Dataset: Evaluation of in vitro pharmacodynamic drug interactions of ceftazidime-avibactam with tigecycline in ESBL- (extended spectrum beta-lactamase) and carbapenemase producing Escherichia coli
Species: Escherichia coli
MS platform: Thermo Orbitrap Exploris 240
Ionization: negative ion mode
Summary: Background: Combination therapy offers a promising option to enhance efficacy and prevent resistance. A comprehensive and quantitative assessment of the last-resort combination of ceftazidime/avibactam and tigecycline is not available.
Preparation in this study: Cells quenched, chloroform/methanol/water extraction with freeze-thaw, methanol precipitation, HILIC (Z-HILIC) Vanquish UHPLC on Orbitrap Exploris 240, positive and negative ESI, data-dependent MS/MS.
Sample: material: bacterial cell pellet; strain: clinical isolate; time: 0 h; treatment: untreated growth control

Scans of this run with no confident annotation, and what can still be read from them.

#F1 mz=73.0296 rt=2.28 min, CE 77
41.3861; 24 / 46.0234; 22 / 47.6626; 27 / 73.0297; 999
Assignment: Composition C3H5O2-; not identified further. This scan alone may not settle the call.

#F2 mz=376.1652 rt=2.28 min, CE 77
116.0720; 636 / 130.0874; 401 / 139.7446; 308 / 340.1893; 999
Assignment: Composition C16H27ClN3O5-; not identified further. Another ion of the same compound would help confirm this.

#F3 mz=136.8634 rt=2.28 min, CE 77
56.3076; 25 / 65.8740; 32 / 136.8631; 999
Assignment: Likely inorganic or metal-containing ion. This scan alone may not settle the call.

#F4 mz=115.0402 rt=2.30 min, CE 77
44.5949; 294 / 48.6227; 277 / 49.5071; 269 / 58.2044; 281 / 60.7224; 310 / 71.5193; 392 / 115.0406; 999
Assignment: Composition C5H7O3-; not identified further. This scan alone may not settle the call. Much of the strong signal is not assigned to this ion.

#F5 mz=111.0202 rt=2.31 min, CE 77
41.9986; 999 CNO- (C3H3NO lost) / 48.7980; 43 / 51.3702; 41 / 57.7957; 42 / 64.1265; 47 / 100.2630; 43 / 111.0202; 699 precursor
Assignment: Composition C4H3N2O2-; not identified further. This scan alone may not settle the call.

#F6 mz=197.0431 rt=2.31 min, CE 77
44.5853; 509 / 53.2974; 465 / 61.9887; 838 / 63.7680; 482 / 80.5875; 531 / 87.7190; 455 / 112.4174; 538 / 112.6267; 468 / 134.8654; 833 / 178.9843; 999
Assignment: Likely inorganic or metal-containing ion. This scan alone may not settle the call.

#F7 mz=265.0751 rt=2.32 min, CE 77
59.0139; 999 C2H3O2- / 63.1965; 74 / 94.7867; 64 / 95.5935; 73 / 96.9605; 289 HO4S- / 108.3789; 74 / 208.6815; 77
Assignment: Best ion formula, uncertain: C10H17O6S-. This scan alone may not settle the call.

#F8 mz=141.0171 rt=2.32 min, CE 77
59.0139; 999 C2H3O2- (C2H3NaO2 lost)
Assignment: Best ion formula, uncertain: C4H6NaO4-. Another ion of the same compound would help confirm this.
